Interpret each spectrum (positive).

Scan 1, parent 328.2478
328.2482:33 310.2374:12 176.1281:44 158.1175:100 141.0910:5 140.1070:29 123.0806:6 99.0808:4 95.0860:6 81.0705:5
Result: [M+H]+ of C18H33NO4; probably CC(C)CC1NC(=O)CCCCCCCC(C)OC(=O)CC1O or a near isomer. RT 9.1 min.
Candidates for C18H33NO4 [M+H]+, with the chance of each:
  32% CC(C)CC1NC(=O)CCCCCCCC(C)OC(=O)CC1O
  68% none of these

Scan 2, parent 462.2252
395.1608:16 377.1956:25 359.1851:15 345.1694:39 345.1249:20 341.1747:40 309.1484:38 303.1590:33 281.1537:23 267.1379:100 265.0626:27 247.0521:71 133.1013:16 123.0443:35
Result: Low-mass fragments fit 123.0443 C7H7O2+. RT 9.2 min.

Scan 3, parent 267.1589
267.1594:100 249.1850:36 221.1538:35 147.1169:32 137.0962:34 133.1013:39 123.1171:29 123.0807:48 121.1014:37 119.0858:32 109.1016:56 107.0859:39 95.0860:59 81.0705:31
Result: Ion formula C15H23O4+; adduct and structure open. This scan alone may not settle the call. RT 9.3 min.

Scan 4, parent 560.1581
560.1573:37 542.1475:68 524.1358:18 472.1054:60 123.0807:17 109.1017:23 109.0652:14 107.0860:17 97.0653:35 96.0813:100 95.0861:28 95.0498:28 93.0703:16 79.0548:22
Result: Low-mass fragments fit 97.0653 C6H9O+, 96.0813 C6H10N+, 95.0861 C7H11+. RT 9.3 min.

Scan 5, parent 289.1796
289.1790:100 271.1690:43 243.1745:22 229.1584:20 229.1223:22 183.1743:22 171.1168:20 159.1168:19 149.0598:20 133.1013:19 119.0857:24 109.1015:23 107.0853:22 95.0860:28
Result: Ion formula C18H25O3+; adduct and structure open. RT 9.3 min.

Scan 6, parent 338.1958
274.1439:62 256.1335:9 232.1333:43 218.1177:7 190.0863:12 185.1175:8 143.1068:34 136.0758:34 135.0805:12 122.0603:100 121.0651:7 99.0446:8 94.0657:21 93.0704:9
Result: Likely formula C18H27NO5 ([M+H]+, ion C18H28NO5+). RT 9.4 min.

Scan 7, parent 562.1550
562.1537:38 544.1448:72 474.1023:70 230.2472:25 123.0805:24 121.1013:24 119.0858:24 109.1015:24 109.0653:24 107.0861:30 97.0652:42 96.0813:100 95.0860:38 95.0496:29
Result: Low-mass fragments fit 97.0652 C6H9O+, 96.0813 C6H10N+, 95.0860 C7H11+. RT 9.4 min.

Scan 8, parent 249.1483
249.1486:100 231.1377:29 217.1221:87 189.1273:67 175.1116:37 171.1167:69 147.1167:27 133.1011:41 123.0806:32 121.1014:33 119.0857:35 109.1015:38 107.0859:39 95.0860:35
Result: Assigned ions: 189.1273 C13H17O+, 171.1167 C13H15+, 107.0859 C8H11+. Ion formula C15H21O3+; adduct and structure open. RT 9.4 min.

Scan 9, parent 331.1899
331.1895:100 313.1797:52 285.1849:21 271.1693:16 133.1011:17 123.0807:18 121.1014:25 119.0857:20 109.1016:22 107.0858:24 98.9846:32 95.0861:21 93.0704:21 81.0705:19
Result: Losses from the precursor: H2O to 313.1797, CH2O2 to 285.1849, C2H4O2 to 271.1693. Low-mass fragments fit 109.1016 C8H13+, 107.0858 C8H11+, 95.0861 C7H11+. RT 9.4 min.

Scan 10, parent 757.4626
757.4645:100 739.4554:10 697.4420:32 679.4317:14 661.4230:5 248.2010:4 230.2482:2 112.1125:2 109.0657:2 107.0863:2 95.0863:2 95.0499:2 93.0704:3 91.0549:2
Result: Likely formula C42H64N2O10 ([M+H]+, ion C42H65N2O10+). RT 9.4 min.

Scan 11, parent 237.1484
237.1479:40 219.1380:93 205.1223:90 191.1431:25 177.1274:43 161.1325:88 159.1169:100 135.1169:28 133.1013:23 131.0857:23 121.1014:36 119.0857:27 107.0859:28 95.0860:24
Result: Likely formula C14H20O3 ([M+H]+, ion C14H21O3+). RT 9.5 min.

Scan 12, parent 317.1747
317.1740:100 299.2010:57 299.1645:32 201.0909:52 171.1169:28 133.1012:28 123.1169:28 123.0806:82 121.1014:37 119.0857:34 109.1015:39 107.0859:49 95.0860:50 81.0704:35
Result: Losses from the precursor: H2O to 299.1645, C6H10O4 to 171.1169. Low-mass fragments fit 109.1015 C8H13+, 107.0859 C8H11+, 95.0860 C7H11+. RT 9.5 min.

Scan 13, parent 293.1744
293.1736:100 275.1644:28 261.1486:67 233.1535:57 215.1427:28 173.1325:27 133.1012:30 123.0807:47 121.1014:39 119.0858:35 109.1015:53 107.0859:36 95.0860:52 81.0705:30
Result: Losses from the precursor: H2O to 275.1644, CH4O to 261.1486, C2H4O2 to 233.1535. Low-mass fragments fit 109.1015 C8H13+, 107.0859 C8H11+, 95.0860 C7H11+. RT 9.5 min.

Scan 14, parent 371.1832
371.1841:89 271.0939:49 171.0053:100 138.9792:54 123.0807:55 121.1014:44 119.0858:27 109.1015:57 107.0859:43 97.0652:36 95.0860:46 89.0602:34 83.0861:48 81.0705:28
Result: Likely formula C20H28O5 ([M+Na]+, ion C20H28NaO5+). This scan alone may not settle the call. RT 9.5 min.

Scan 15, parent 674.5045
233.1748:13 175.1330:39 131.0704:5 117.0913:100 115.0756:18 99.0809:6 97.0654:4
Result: Fragment formulas: 175.1330 C9H19O3+, 117.0913 C6H13O2+, 115.0756 C6H11O2+. Tentatively PPG (11), CC(O)COC(C)COC(C)COC(C)COC(C)COC(C)COC(C)COC(C)COC(C)COC(C)COC(C)CO (C33H68O12, [M+NH4]+). RT 9.5 min.
Candidates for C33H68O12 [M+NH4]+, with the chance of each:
  69% PPG (11), CC(O)COC(C)COC(C)COC(C)COC(C)COC(C)COC(C)COC(C)COC(C)COC(C)COC(C)CO
  31% none of these

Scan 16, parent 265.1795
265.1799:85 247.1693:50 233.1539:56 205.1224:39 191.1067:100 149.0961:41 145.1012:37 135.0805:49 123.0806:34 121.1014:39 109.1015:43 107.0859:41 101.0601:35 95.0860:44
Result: Assigned ions: 247.1693 C16H23O2+, 233.1539 C15H21O2+, 191.1067 C12H15O2+, 149.0961 C10H13O+, 109.1015 C8H13+, 95.0860 C7H11+. Likely formula C16H24O3 ([M+H]+, ion C16H25O3+). RT 9.5 min.

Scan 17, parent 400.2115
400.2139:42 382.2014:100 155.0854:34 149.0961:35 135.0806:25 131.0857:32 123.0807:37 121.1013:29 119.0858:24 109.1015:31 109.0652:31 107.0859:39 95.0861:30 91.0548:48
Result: Ion formula C23H30NO5+; adduct and structure open. RT 9.6 min.

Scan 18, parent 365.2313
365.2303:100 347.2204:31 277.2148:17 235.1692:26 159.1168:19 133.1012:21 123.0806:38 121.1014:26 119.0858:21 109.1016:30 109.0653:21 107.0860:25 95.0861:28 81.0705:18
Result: Low-mass fragments fit 109.1016 C8H13+, 107.0860 C8H11+, 95.0861 C7H11+. RT 9.6 min.

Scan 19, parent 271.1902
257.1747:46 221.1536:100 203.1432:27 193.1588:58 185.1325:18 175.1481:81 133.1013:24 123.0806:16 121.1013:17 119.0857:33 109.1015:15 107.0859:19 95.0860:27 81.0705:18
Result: A weak lead: FA 14:2;O2 methyl ester, C15H26O4, [M+H]+. RT 9.7 min.

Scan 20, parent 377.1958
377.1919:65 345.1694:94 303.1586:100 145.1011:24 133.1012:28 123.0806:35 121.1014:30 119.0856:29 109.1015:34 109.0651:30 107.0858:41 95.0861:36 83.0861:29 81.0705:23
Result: Low-mass fragments fit 109.1015 C8H13+, 107.0858 C8H11+, 95.0861 C7H11+. RT 9.7 min.

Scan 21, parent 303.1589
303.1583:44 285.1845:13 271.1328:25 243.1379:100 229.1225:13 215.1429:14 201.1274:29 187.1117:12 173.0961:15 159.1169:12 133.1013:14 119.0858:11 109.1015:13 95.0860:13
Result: Ion formula C18H23O4+; adduct and structure open. RT 9.7 min.

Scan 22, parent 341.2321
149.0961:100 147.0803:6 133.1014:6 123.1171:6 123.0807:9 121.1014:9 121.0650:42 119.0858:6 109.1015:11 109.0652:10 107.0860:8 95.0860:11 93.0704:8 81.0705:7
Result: Likely formula C19H32O5 ([M+H]+, ion C19H33O5+). RT 9.7 min.

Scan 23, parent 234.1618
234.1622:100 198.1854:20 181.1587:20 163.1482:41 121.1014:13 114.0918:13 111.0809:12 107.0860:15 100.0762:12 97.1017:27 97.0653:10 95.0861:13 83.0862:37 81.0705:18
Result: Fragment formulas: 198.1854 C12H24NO+, 107.0860 C8H11+, 97.1017 C7H13+, 95.0861 C7H11+, 83.0862 C6H11+, 81.0705 C6H9+. Tentative composition C12H25ClNO+. RT 9.8 min.

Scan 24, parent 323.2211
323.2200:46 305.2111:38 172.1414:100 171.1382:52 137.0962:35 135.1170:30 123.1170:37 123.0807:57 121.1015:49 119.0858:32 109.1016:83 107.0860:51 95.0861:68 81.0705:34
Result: Ion formula C19H31O4+; adduct and structure open. RT 9.8 min.

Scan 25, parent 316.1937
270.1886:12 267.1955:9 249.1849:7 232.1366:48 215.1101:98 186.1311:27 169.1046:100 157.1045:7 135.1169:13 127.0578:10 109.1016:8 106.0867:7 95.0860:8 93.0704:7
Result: Fragment formulas: 215.1101 C11H19O2S+, 169.1046 C10H17S+. Likely formula C16H29NO3S ([M+H]+, ion C16H30NO3S+). RT 9.8 min.

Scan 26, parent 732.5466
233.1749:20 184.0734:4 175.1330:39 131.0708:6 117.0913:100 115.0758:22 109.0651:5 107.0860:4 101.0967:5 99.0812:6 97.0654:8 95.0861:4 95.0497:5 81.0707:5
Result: Tentatively PPG (12), CC(O)COC(C)COC(C)COC(C)COC(C)COC(C)COC(C)COC(C)COC(C)COC(C)COC(C)COC(C)CO (C36H74O13, [M+NH4]+). RT 9.8 min.
Candidates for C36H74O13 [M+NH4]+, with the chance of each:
  67% PPG (12), CC(O)COC(C)COC(C)COC(C)COC(C)COC(C)COC(C)COC(C)COC(C)COC(C)COC(C)COC(C)CO
  5% OCCCOCCCOCCCOCCCOCCCOCCCOCCCOCCCOCCCOCCCOCCCOCCCO
  28% none of these

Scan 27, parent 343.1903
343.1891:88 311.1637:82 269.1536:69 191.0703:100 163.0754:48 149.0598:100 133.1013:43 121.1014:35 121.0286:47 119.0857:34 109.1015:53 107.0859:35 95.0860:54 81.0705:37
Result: Low-mass fragments fit 109.1015 C8H13+, 95.0860 C7H11+, 81.0705 C6H9+. RT 9.8 min.

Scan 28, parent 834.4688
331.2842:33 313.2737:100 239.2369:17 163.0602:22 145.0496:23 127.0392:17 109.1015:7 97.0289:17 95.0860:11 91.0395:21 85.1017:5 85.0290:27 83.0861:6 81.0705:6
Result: Likely formula C37H68O19 ([M+NH4]+, ion C37H72NO19+). RT 9.8 min.

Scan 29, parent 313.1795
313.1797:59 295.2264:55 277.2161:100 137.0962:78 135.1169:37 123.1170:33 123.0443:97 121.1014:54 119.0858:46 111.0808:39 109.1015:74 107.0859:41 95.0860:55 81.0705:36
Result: Tentative composition C20H25O3+. RT 9.8 min.

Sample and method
Source given for the study: environmental samples
Instrument: Q Exactive
Run details: extract: PPL solid-phase extraction; material: seawater dissolved organic matter; method: positive mode
Study: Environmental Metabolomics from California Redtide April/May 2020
